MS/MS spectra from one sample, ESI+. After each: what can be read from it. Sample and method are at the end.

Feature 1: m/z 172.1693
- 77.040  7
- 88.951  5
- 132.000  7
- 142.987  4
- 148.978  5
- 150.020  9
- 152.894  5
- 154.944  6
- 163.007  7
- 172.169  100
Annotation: Tentative composition C10H22NO+. It comes off at 4.6 min.

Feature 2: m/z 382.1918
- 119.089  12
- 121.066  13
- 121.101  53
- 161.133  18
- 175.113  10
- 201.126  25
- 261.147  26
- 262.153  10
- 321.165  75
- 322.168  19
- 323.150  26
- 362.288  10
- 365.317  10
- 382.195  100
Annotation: Tentative composition C18H30NaO7+. What was isolated is the M+1 isotope of that ion. It comes off at 4.6 min.

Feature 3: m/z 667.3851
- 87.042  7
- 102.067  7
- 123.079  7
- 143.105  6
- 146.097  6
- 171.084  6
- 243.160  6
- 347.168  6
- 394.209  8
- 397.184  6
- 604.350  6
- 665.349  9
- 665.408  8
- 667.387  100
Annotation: Tentative composition C30H60NaO14+. This ion alone may not settle the call. It comes off at 4.4 min.

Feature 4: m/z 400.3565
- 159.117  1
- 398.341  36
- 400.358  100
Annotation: Ion formula C27H46NO+; adduct and structure open. A better scan would help confirm this. It comes off at 4.7 min.

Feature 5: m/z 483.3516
- 117.091  100 C6H13O2+
- 133.100  8 C10H13+
- 175.132  74 C9H19O3+
- 202.123  7
- 221.051  7
- 233.176  15
- 235.102  7
- 251.184  10 C12H27O5+
- 353.193  7
- 367.273  7
- 433.309  7
- 439.136  7
- 481.273  9
- 483.346  32
Annotation: Likely PPG (8), CC(O)COC(C)COC(C)COC(C)COC(C)COC(C)COC(C)COC(C)CO (C24H50O9, [M+H]+). Class: Organooxygen compounds. It comes off at 4.4 min.
Candidates for C24H50O9 [M+H]+, with the chance of each: PPG (8), CC(O)COC(C)COC(C)COC(C)COC(C)COC(C)COC(C)COC(C)CO (83%); CC(O)COC(C)COC(C)COC(C)COCC(C)OCC(C)OCC(C)OCC(C)O (3%); other (14%)

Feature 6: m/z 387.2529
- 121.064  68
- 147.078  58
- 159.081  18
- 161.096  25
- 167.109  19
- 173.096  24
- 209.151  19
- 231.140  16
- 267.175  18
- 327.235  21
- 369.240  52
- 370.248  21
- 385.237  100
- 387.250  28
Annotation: Ion C24H35O4+, likely [M+H]+ of C24H34O4; structure open. It comes off at 4.7 min.

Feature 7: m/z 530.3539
- 89.060  12 C4H9O2+
- 99.078  5
- 133.085  16 C6H13O3+
- 134.086  6
- 135.103  7
- 143.106  100 C8H15O2+
- 144.109  20
- 297.177  6
- 445.202  7
- 472.258  5
- 513.328  28 C24H49O11+ (NH3 lost)
- 514.334  10
- 528.312  11
- 530.352  38 precursor
Annotation: Ion C24H52NO11+, likely [M+NH4]+ of C24H48O11; structure open. Class: Fatty Acyls. A better scan would help confirm this. It comes off at 4.3 min.
Candidates for C24H48O11 [M+NH4]+, with the chance of each: CCCCCC(=O)OCCOCCOCCOCCOCCOCCOCCOCCOCCO (39%); CCC(C)CC(=O)OCCOCCOCCOCCOCCOCCOCCOCCOCCO (in silico) (6%); other (55%)

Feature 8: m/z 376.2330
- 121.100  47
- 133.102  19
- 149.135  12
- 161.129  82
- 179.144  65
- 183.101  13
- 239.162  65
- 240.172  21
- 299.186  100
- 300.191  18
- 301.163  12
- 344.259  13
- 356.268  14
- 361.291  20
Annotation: Ion formula C18H34NO7+; adduct and structure open. A better scan would help confirm this. It comes off at 4.6 min.

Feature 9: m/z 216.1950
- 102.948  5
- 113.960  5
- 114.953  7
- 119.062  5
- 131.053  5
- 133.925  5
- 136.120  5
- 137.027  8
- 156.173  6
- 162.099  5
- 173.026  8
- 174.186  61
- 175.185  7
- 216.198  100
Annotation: Mass differences fit C2H4O2 to 156.173. By mass alone: 174.186 C10H24NO+. Candidate ion formulas, none certain: C12H26NO2+ (19% of fragment height). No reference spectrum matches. It comes off at 4.5 min.

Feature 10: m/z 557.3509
- 89.060  10 C4H9O2+
- 102.069  4
- 133.087  23
- 141.017  4 C6H5O4+
- 143.106  100 C8H15O2+
- 144.085  4
- 177.110  11
- 177.947  5
- 187.136  4
- 232.952  4
- 396.271  5
- 448.914  4
- 473.186  4
- 557.346  20 precursor
Annotation: Ion C26H53O12+, likely [M+H]+ of C26H52O12; structure open. It comes off at 4.3 min.

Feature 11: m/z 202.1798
- 97.100  2 C7H13+
- 142.127  2
- 156.172  3
- 174.185  36 C10H24NO+ (CO lost)
- 184.166  7
- 187.104  1
- 199.242  2
- 202.181  100 precursor
Annotation: Ion C11H24NO2+, likely [M+H]+ of C11H23NO2; structure open. A better scan would help confirm this. It comes off at 4.3 min.

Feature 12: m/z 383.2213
- 107.084  18
- 121.062  31
- 135.079  27
- 147.080  22 C10H11O+
- 171.080  27 C12H11O+
- 173.094  32
- 265.162  19
- 319.205  28 C23H27O+ (CH2O2 + H2O lost)
- 321.167  18
- 337.216  100 C23H29O2+ (CH2O2 lost)
- 338.222  40
- 347.199  21 C24H27O2+ (2 H2O lost)
- 365.208  32 C24H29O3+ (H2O lost)
- 381.189  39
Annotation: Ion formula C24H31O4+; adduct and structure open. A better scan would help confirm this. It comes off at 4.5 min.

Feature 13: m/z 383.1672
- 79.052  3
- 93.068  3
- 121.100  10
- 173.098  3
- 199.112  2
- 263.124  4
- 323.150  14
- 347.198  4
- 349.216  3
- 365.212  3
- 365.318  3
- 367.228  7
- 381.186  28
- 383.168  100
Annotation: Tentative composition C17H28NaO8+. It comes off at 4.6 min.

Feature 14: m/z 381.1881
- 79.054  2 C6H7+
- 81.067  2
- 95.051  2
- 121.099  3
- 179.141  4 C12H19O+
- 181.121  4 C11H17O2+
- 183.138  2 C11H19O2+
- 198.124  2
- 261.148  5 C16H21O3+
- 319.146  3
- 321.167  15 C16H26NaO5+ (C2H4O2 lost)
- 379.165  4
- 379.295  6
- 381.188  100 precursor
Annotation: Tentative composition C18H30NaO7+. It comes off at 4.7 min.

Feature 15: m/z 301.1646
- 79.053  29 C6H7+
- 91.054  5 C7H7+
- 93.068  35
- 95.083  9
- 119.086  7
- 121.100  100 C9H13+
- 122.104  21
- 123.106  6
- 135.118  7
- 139.117  5
- 181.127  5
- 207.133  7
- 299.148  7
- 299.194  7
Annotation: Ion C15H25O6+, likely [M+H]+ of C15H24O6; structure open. A better scan would help confirm this. It comes off at 4.6 min.

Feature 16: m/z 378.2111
- 81.071  11
- 121.100  100 C9H13+
- 125.096  11 C8H13O+
- 133.104  9
- 135.116  20 C10H15+
- 161.136  11
- 179.142  19 C12H19O+
- 239.162  29
- 241.146  24 C16H19NO+•
- 299.182  15
- 300.188  9
- 301.163  55 C15H25O6+ (C2H7NO2 lost)
- 302.165  9
- 361.287  25
Annotation: Tentative composition C17H32NO8+. A better scan would help confirm this. It comes off at 4.6 min.

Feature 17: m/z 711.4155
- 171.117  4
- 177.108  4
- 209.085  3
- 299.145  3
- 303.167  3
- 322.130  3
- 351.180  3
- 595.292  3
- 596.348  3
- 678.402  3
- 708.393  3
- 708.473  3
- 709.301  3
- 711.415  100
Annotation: Tentative composition C32H64NaO15+. This ion alone may not settle the call. It comes off at 4.4 min.

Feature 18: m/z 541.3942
- 117.090  100 C6H13O2+
- 131.085  13 C10H11+
- 149.095  15 C10H13O+
- 175.132  70 C9H19O3+
- 199.130  13
- 233.174  52 C12H25O4+
- 291.216  16 C15H31O5+
- 349.248  14
- 350.257  17
- 481.194  15
- 503.300  22
- 539.202  16
- 539.234  13
- 541.400  25
Annotation: Likely PPG (9), CC(O)COC(C)COC(C)COC(C)COC(C)COC(C)COC(C)COC(C)COC(C)CO (C27H56O10, [M+H]+). Class: Organooxygen compounds. It comes off at 4.7 min.
Candidates for C27H56O10 [M+H]+, with the chance of each: PPG (9), CC(O)COC(C)COC(C)COC(C)COC(C)COC(C)COC(C)COC(C)COC(C)CO (83%); other (17%)

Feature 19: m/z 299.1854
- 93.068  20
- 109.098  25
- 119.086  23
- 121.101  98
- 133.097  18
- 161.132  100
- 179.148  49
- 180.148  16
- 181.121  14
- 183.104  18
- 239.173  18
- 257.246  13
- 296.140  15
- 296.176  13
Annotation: Ion C16H27O5+, likely [M+H]+ of C16H26O5; structure open. It comes off at 4.6 min.

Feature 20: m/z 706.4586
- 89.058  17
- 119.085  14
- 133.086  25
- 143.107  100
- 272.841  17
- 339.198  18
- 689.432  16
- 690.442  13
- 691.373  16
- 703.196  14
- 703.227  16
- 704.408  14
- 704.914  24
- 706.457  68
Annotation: Tentative composition C32H68NO15+. A better scan would help confirm this. It comes off at 4.4 min.

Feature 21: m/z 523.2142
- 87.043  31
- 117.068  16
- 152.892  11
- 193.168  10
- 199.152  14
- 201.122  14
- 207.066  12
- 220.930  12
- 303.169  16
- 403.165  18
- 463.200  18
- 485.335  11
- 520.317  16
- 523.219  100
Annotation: By mass alone: 87.043 C4H7O2+. No confident formula. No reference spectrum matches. It comes off at 4.4 min.

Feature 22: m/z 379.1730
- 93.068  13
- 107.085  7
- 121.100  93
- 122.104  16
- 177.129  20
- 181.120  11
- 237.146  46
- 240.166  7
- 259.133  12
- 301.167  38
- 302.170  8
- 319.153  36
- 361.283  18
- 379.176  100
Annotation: By mass alone: 121.100 C9H13+, 107.085 C8H11+. No confident formula. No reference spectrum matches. It comes off at 4.6 min.

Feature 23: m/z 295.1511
- 85.966  2
- 95.086  1
- 153.126  5
- 154.129  2
- 174.070  1
- 175.109  2 C10H16NaO+
- 209.082  1
- 213.146  1 C10H22NaO3+ (C4H2O2 lost)
- 235.131  13 C12H20NaO3+ (C2H4O2 lost)
- 237.050  1
- 275.197  1
- 277.207  1
- 278.266  1
- 295.151  100 precursor
Annotation: Ion C14H24NaO5+, likely [M+Na]+ of C14H24O5; structure open. It comes off at 4.3 min.

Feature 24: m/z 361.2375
- 109.099  11
- 119.082  8
- 123.114  12
- 161.131  16
- 185.131  9
- 297.222  32 C21H29O+ (CH2O2 + H2O lost)
- 298.224  11
- 299.235  12 C21H31O+ (CH2O3 lost)
- 315.232  53 C21H31O2+ (CH2O2 lost)
- 316.233  14
- 343.227  100 C22H31O3+ (H2O lost)
- 344.229  22
- 345.239  22
- 361.239  44 precursor
Annotation: Ion formula C22H33O4+; adduct and structure open. A better scan would help confirm this. It comes off at 4.7 min.

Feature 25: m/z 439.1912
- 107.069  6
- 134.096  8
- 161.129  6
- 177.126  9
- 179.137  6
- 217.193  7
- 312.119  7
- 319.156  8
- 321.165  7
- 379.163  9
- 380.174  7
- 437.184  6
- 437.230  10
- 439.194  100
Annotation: Tentative composition C20H32NaO9+. A better scan would help confirm this. It comes off at 4.5 min.

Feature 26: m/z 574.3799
- 89.057  10
- 133.086  30 C6H13O3+
- 143.107  100 C8H15O2+
- 177.112  9 C8H17O4+
- 210.119  9
- 233.069  9
- 275.178  13 C21H23+
- 367.205  8
- 484.780  8
- 491.205  9
- 557.349  24 C26H53O12+ (NH3 lost)
- 572.339  8
- 572.824  22
- 574.385  49 precursor
Annotation: Tentative composition C26H56NO12+. It comes off at 4.3 min.

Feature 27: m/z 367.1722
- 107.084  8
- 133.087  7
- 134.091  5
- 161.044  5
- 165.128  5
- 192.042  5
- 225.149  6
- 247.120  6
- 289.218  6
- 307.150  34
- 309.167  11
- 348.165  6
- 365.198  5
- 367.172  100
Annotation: Tentative composition C17H28NaO7+. It comes off at 4.4 min.

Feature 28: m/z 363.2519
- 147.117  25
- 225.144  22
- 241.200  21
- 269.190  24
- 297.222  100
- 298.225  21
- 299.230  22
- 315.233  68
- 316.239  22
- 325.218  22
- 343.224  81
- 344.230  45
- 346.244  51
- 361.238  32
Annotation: Ion formula C22H35O4+; adduct and structure open. A better scan would help confirm this. It comes off at 4.6 min.

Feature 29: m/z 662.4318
- 79.022  10
- 89.059  12 C4H9O2+
- 133.080  14
- 143.106  100 C8H15O2+
- 144.108  23
- 159.088  10
- 267.174  11 C19H23O+
- 473.177  14
- 548.941  11
- 564.372  11 C28H54NO10+ (C2H10O4 lost)
- 645.398  15
- 659.407  12
- 660.377  25
- 662.430  88 precursor
Annotation: Ion formula C30H64NO14+; adduct and structure open. A better scan would help confirm this. It comes off at 4.4 min.

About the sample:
Sample origin: Homo sapiens
Mass spectrometer: maXis
Study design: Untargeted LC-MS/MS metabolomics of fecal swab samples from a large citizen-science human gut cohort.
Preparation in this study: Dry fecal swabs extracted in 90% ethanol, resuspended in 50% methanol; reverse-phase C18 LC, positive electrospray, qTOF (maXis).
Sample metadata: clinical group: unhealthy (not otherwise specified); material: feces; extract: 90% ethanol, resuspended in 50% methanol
Data set: AmericanGut3K dataset
